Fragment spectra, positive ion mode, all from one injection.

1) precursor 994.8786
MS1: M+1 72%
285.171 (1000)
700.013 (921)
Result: Ion formula probably C64H116NO6+. A better scan would help confirm this. Observed at 20.9 min. Energy setting: 30.
Assigned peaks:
  285.171: C18H23NO2+•

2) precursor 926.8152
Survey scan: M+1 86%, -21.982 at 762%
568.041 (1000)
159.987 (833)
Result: Ion formula probably C59H108NO6+. A better scan would help confirm this. Some main peaks are unassigned, so the spectrum may be mixed. Observed at 20.9 min. Energy setting: 30.

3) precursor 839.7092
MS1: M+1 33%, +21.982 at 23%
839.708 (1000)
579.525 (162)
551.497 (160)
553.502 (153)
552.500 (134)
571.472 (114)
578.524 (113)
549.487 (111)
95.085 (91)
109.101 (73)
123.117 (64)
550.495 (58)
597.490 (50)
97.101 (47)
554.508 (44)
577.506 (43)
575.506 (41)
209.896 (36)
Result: Ion formula C52H96NaO6+; adduct and structure open. This ion alone may not settle the call. Observed at 20.9 min. Energy setting: 30.

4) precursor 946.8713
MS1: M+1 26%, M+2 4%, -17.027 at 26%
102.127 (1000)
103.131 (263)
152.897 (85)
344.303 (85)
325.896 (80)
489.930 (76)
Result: Ion formula probably C60H114NO6+. What was isolated is the M+2 isotope of that ion. Observed at 20.9 min. Energy setting: 30.

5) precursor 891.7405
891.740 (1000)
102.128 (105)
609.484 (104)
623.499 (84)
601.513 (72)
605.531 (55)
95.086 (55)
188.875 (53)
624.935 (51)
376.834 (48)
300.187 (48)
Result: Ion formula C56H100NaO6+; adduct and structure open. A better scan would help confirm this. The spectrum may be mixed. Observed at 20.9 min. Energy setting: 30.

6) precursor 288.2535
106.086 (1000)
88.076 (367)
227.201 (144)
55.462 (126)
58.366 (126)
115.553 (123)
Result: Ion formula C16H34NO3+; adduct and structure open. Likely class: Fatty Acyls. May be an in-source fragment. Observed at 20.9 min. Energy setting: 30.
Assigned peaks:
  88.076: C4H10NO+
  106.086: C4H12NO2+
  227.201: C14H27O2+ (loss of C2H7NO)

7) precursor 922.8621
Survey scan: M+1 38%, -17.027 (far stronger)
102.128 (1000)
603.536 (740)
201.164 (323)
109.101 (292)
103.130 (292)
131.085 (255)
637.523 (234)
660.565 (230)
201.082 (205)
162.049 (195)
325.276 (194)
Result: Ion formula probably C58H114NO6+. What was isolated is the M+2 isotope of that ion. Observed at 20.9 min. Energy setting: 30.

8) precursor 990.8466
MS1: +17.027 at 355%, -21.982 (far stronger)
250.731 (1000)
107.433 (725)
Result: Ion formula probably C62H113NNaO6+. This ion alone may not settle the call. Some main peaks are unassigned, so the spectrum may be mixed. Observed at 20.9 min. Energy setting: 30.

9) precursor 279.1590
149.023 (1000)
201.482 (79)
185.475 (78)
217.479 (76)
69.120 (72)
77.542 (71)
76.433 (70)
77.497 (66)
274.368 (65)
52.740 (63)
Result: Ion formula C16H23O4+; adduct and structure open. A better scan would help confirm this. Observed at 20.9 min. Energy setting: 30.
Assigned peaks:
  149.023: C8H5O3+
Ranked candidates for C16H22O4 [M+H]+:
  Diisobutyl phthalate, CC(C)COC(=O)c1ccccc1C(=O)OCC(C)C 0.23
  Dibutyl phthalate, CCCCOC(=O)c1ccccc1C(=O)OCCCC 0.07
  Octyl hydrogen phthalate, CCCCCCCCOC(=O)c1ccccc1C(=O)O 0.07
  2-Methyl butyl propyl phthalate, CCCOC(=O)c1ccccc1C(=O)OCC(C)CC 0.03
  other 0.60

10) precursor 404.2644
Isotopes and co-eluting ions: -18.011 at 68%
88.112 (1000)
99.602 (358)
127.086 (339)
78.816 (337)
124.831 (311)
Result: Ion formula probably C20H38NO7+. A better scan would help confirm this. Some main peaks are unassigned, so the spectrum may be mixed. Observed at 20.9 min. Energy setting: 30.

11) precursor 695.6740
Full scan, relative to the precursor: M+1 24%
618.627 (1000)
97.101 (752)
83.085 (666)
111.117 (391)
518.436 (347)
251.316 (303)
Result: Ion formula probably C44H88NO4+. What was isolated is the M+1 isotope of that ion. Observed at 20.9 min. Energy setting: 30.

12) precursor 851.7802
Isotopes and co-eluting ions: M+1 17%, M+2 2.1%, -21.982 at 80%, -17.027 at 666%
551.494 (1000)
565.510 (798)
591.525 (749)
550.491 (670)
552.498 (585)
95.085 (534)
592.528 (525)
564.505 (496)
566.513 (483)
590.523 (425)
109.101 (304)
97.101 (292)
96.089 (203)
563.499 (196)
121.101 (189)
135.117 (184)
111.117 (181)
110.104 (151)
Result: Ion formula C52H103N2O6+; adduct and structure open. This ion alone may not settle the call. Observed at 20.9 min. Energy setting: 30.

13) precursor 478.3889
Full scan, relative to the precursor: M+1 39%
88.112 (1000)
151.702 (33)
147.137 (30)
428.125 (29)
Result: Ion formula C29H52NO4+; adduct and structure open. Likely class: Steroids and steroid derivatives. Observed at 20.9 min. Energy setting: 30.
Assigned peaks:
  88.112: C5H14N+

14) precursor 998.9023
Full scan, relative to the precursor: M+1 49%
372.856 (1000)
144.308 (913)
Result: Ion formula probably C64H118NO6+. What was isolated is the M+2 isotope of that ion. Observed at 20.9 min. Energy setting: 30.

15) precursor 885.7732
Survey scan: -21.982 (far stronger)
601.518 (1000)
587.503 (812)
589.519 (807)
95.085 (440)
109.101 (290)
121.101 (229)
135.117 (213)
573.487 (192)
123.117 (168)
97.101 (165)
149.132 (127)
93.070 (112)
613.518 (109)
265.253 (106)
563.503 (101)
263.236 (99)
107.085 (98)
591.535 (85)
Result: Ion formula probably C56H102NO6+. Observed at 20.9 min. Energy setting: 30.

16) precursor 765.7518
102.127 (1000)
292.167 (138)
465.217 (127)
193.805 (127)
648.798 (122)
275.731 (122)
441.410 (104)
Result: Ion formula probably C49H98NO4+. What was isolated is the M+1 isotope of that ion. The spectrum may be mixed. Observed at 20.9 min. Energy setting: 30.

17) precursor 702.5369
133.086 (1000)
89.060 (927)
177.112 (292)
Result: C35H76NO12+; most likely C35H72O12 as [M+NH4]+. No structure assigned. Likely class: Organooxygen compounds. Observed at 20.9 min. Energy setting: 30.
Assigned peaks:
  89.060: C4H9O2+
  133.086: C6H13O3+
  177.112: C8H17O4+
Ranked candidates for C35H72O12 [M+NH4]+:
  CCCCCCCCCCCCCOCCOCCOCCOCCOCCOCCOCCOCCOCCOCCOCCO 0.46
  CC(C)CCCCCCCCCCOCCOCCOCCOCCOCCOCCOCCOCCOCCOCCOCCO 0.04
  other 0.50

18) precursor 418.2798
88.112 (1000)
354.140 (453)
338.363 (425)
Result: Ion formula probably C21H40NO7+. A better scan would help confirm this. Observed at 20.9 min. Energy setting: 30.
Assigned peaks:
  88.112: C5H14N+

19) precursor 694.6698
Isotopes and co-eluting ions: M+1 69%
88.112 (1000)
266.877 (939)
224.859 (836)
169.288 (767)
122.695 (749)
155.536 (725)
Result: Ion formula C44H88NO4+; adduct and structure open. A better scan would help confirm this. Some main peaks are unassigned, so the spectrum may be mixed. Observed at 20.9 min. Energy setting: 30.

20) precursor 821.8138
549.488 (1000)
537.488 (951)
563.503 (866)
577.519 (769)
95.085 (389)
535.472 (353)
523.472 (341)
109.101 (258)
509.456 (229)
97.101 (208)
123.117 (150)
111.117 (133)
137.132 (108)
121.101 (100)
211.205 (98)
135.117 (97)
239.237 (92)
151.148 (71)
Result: By mass alone: 151.148 C11H19+, 137.132 C10H17+, 135.117 C10H15+, 123.117 C9H15+, 121.101 C9H13+, 111.117 C8H15+, 109.101 C8H13+, 97.101 C7H13+, 95.085 C7H11+. Observed at 20.9 min. Energy setting: 30.

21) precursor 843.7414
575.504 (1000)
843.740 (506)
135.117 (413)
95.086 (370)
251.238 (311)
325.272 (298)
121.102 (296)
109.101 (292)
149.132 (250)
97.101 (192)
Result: Ion formula C54H99O6+; adduct and structure open. Observed at 20.9 min. Energy setting: 30.
Assigned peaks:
  95.086: C7H11+
  97.101: C7H13+
  109.101: C8H13+
  121.102: C9H13+
  135.117: C10H15+
  149.132: C11H17+
  843.740: precursor

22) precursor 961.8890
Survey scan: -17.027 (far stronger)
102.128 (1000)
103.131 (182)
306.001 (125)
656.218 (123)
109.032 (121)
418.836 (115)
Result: Ion formula probably C60H117N2O6+. This ion alone may not settle the call. Observed at 21.0 min. Energy setting: 30.
Assigned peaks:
  102.128: C6H16N+

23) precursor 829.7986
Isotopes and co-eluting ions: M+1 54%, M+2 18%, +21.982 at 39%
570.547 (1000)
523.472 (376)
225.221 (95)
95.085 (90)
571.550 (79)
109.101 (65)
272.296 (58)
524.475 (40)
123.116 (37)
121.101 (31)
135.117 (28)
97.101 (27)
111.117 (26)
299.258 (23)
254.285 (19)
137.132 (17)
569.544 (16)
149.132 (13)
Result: By mass alone: 109.101 C8H13+, 95.085 C7H11+. Observed at 21.0 min. Energy setting: 30.

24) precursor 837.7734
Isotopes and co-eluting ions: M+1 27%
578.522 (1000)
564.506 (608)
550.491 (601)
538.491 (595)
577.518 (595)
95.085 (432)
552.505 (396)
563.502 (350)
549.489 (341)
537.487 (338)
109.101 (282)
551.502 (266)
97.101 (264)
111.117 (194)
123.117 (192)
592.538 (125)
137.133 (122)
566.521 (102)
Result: Ion formula C52H102NO6+; adduct and structure open. What was isolated is the M+1 isotope of that ion. Observed at 21.0 min. Energy setting: 30.

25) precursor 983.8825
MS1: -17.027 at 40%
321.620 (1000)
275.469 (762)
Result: Ion formula probably C63H116NO6+. What was isolated is the M+1 isotope of that ion. Observed at 21.0 min. Energy setting: 30.

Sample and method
Source: Caenorhabditis elegans
Instrument: Thermo Orbitrap ID-X Tribrid
Medium: NGM plates with OP50, 51 mM NaCl
Time: day 1 adult
Genotype: wild type
Method: positive mode lipidomics, C18
Material: whole worms (day 1 adults)
Sample: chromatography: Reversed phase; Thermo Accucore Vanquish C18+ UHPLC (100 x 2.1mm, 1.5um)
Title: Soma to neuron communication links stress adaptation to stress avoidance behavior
